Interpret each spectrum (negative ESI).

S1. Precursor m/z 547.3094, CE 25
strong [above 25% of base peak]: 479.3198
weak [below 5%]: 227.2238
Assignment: Formula candidates: C25H48N4O5PS- 0.50. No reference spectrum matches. It comes off at 4.2 min.

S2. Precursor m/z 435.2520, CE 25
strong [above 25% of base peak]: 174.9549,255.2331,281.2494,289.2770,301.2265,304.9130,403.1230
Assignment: Tentative composition C21H40O7P-. Much of the strong signal is not assigned to this ion. It comes off at 4.3 min.

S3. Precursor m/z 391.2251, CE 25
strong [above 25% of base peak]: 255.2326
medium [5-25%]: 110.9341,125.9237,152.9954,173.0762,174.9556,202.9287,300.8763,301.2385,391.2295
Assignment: Fragments: 255.2326 C16H31O2-, 152.9954 C3H6O5P-. Tentative composition C19H36O6P-. It comes off at 3.9 min.
Chance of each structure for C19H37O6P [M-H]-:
  CPA(16:0/0:0), CCCCCCCCCCCCCCCC(=O)OCC1COP(=O)(O)O1, p=0.27
  something else, p=0.73

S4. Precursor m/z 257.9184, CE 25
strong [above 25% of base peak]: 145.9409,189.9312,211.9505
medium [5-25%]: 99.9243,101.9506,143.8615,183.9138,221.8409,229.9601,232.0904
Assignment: Likely inorganic or metal-containing ion. It comes off at 4.3 min.

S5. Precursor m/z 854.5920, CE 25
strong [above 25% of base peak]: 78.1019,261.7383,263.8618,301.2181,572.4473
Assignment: The ion is C47H85NO10P-. It comes off at 4.0 min.

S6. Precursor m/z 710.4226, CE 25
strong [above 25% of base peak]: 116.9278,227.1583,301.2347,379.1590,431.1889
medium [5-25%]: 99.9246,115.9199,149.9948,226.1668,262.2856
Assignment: No confident formula. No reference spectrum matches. It comes off at 4.0 min.

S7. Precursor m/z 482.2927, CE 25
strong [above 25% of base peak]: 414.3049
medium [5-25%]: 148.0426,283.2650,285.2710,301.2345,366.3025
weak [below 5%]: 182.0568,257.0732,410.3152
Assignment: [M-H+HCOONa]- of C23H45NO3S; a weak lead is N-Stearoyl Methionine, CCCCCCCCCCCCCCCCCC(=O)NC(CCSC)C(=O)O or something close to it. This ion alone may not settle the call. It comes off at 4.2 min.

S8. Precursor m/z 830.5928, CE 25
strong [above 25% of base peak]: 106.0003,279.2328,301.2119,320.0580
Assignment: Probably PC 36:2, C44H84NO8P, as [M+HCOO]-. It comes off at 4.0 min.

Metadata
Sample origin: Mus musculus
MS platform: Thermo Q Exactive Plus Orbitrap
Sample metadata: genotype: wild type; method: negative mode, reversed phase C18; time: 3 h NAC; treatment: 24 h fasting then N-acetylcysteine; material: liver; chromatography: Reversed phase; ACQUITY UPLC CSH C18 (100 x 2.1mm,1.7um)
Title: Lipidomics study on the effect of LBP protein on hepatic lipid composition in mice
